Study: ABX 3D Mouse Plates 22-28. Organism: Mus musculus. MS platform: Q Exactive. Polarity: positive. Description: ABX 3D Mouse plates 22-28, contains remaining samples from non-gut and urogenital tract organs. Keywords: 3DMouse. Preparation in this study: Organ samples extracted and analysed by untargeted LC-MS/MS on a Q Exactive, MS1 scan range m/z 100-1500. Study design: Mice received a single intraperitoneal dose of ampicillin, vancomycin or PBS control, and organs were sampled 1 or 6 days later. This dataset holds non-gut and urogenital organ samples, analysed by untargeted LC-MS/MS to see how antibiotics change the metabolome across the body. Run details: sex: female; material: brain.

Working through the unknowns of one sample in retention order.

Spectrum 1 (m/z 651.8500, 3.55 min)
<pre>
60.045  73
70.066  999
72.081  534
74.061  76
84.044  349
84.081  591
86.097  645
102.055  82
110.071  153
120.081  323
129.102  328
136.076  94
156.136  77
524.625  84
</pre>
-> Fragments with one fitting formula: 136.076 C8H10NO+, 129.102 C6H13N2O+, 120.081 C8H10N+, 110.071 C5H8N3+, 102.055 C4H8NO2+, 86.097 C5H12N+, 84.081 C5H10N+, 84.044 C4H6NO+, 72.081 C4H10N+, 70.066 C4H8N+, 60.045 C2H6NO+. Commonly read as 120.081 (phenylalanine immonium), 110.071 (histidine immonium), 86.097 (leucine or isoleucine immonium), though other structures fit. Formula: undetermined. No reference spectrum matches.

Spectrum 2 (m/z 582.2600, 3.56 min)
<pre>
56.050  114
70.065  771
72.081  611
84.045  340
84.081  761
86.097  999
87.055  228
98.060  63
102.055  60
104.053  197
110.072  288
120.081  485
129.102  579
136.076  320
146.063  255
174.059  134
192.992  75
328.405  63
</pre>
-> Fragments with one fitting formula: 136.076 C8H10NO+, 129.102 C6H13N2O+, 120.081 C8H10N+, 110.072 C5H8N3+, 102.055 C4H8NO2+, 87.055 C3H7N2O+, 86.097 C5H12N+, 84.081 C5H10N+, 84.045 C4H6NO+, 72.081 C4H10N+, 70.065 C4H8N+, 56.050 C3H6N+. Commonly read as 136.076 (tyrosine immonium), 120.081 (phenylalanine immonium), 110.072 (histidine immonium), though other structures fit. Formula: undetermined. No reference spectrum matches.

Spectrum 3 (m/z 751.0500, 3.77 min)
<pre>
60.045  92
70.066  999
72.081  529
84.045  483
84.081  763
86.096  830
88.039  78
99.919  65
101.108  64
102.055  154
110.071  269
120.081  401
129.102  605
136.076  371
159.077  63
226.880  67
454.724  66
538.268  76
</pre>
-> Fragments with one fitting formula: 159.077 C6H11N2O3+, 136.076 C8H10NO+, 129.102 C6H13N2O+, 120.081 C8H10N+, 110.071 C5H8N3+, 102.055 C4H8NO2+, 101.108 C5H13N2+, 88.039 C3H6NO2+, 86.096 C5H12N+, 84.081 C5H10N+, 84.045 C4H6NO+, 72.081 C4H10N+, 70.066 C4H8N+, 60.045 C2H6NO+. Commonly read as 136.076 (tyrosine immonium), 120.081 (phenylalanine immonium), 110.071 (histidine immonium), though other structures fit. Formula: undetermined. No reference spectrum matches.
